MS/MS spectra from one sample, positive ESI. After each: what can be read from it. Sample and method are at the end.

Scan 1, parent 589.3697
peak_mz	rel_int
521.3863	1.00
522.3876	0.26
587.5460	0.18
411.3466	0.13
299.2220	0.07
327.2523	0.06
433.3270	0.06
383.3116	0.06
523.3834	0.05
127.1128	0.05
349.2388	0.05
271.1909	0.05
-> Tentative formulas, best first: C32H54NaO8+ 0.23. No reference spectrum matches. Retention time: 10.8 min.

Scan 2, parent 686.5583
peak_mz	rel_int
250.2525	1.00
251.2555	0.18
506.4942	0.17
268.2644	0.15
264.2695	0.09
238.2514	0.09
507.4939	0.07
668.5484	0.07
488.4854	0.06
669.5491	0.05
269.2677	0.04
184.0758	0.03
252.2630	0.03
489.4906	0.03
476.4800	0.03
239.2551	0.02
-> Tentatively the lipid HexCer 33:1;O2 (C39H75NO8, [M+H]+). Retention time: 10.1 min.
Peak formulas, by exact mass: m/z 668.5484 C39H74NO7+ (H2O lost) | m/z 507.4939 C37H63+ | m/z 506.4942 C33H64NO2+ | m/z 268.2644 C17H34NO+ | m/z 264.2695 C18H34N+ | m/z 250.2525 C17H32N+ | m/z 238.2514 C16H32N+

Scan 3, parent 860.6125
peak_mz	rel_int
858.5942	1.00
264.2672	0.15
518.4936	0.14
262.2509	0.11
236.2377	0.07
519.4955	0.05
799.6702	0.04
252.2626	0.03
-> Ion formula probably C46H86NO13+. Retention time: 9.6 min.

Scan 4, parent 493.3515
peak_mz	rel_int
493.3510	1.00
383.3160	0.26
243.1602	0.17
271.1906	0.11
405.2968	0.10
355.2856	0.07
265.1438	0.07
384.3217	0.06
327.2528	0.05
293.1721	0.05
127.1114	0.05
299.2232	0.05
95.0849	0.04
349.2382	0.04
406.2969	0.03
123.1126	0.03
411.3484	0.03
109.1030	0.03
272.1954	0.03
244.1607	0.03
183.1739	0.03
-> Ion formula probably C27H50NaO6+. Retention time: 10.3 min.
Peak formulas, by exact mass: m/z 493.3510 C27H50NaO6+ (precursor) | m/z 411.3484 C25H47O4+ (C2H3NaO2 lost) | m/z 383.3160 C23H43O4+ | m/z 355.2856 C21H39O4+ | m/z 327.2528 C19H35O4+ | m/z 299.2232 C17H31O4+ | m/z 293.1721 C15H26NaO4+ | m/z 271.1906 C15H27O4+ | m/z 265.1438 C15H21O4+ | m/z 243.1602 C13H23O4+ | m/z 183.1739 C12H23O+ | m/z 127.1114 C8H15O+ | m/z 95.0849 C7H11+

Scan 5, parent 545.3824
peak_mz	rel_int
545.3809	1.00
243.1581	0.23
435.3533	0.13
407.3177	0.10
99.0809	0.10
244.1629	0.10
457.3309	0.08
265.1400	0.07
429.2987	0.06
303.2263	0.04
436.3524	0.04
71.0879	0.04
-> Ion formula probably C31H54NaO6+. Retention time: 10.5 min.
Peak formulas, by exact mass: m/z 545.3809 C31H54NaO6+ (precursor) | m/z 429.2987 C25H42NaO4+ | m/z 407.3177 C25H43O4+ | m/z 265.1400 C13H22NaO4+ | m/z 243.1581 C13H23O4+ | m/z 99.0809 C6H11O+

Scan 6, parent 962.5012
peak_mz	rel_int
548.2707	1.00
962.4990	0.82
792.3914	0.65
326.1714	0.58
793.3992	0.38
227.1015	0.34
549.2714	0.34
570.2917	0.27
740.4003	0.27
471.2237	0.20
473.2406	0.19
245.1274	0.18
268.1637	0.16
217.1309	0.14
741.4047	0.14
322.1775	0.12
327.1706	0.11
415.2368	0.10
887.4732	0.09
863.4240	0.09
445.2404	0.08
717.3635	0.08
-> Likely formula C48H67N9O12 ([M+H]+, ion C48H68N9O12+). Retention time: 4.5 min.
Peak formulas, by exact mass: m/z 962.4990 C48H68N9O12+ (precursor) | m/z 863.4240 C43H59N8O11+ (C5H9NO lost) | m/z 245.1274 C14H17N2O2+ | m/z 227.1015 C10H15N2O4+
Structure candidates for C48H67N9O12 [M+H]+, most likely first: CC(NC(=O)C(N)C(C)C)C(=O)N1CCCC1C(=O)NC(Cc1ccccc1)C(=O)N1CCCC1C(=O)NC(CCC(=O)O)C(=O)NC(C(=O)NC(Cc1ccccc1)C(=O)NCC(=O)O)C(C)C (in silico) 0.14 | something else 0.86

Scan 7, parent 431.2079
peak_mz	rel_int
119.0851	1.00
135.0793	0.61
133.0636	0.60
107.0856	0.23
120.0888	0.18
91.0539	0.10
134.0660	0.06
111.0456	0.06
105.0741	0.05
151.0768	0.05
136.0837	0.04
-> Ion formula probably C24H31O7+. Retention time: 6.2 min.
Peak formulas, by exact mass: m/z 135.0793 C9H11O+ | m/z 133.0636 C9H9O+ | m/z 119.0851 C9H11+ | m/z 107.0856 C8H11+ | m/z 91.0539 C7H7+

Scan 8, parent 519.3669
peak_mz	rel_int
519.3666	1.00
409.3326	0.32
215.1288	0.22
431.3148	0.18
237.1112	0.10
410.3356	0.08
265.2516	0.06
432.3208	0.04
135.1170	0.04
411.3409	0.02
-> Ion formula probably C29H52NaO6+. Retention time: 10.5 min.
Peak formulas, by exact mass: m/z 519.3666 C29H52NaO6+ (precursor) | m/z 409.3326 C25H45O4+ | m/z 265.2516 C18H33O+ | m/z 237.1112 C13H17O4+ | m/z 215.1288 C11H19O4+ | m/z 135.1170 C10H15+

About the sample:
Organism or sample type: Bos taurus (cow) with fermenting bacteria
Mass spectrometer: maXis
Extract: ethanol-water (9:1)
Method: C18 reverse phase, positive ESI, maXis Impact
Brand: Horizon
Material: organic milk
Title: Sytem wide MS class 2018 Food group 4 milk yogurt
Tags: yogurt, milk, food, GFOP
MassIVE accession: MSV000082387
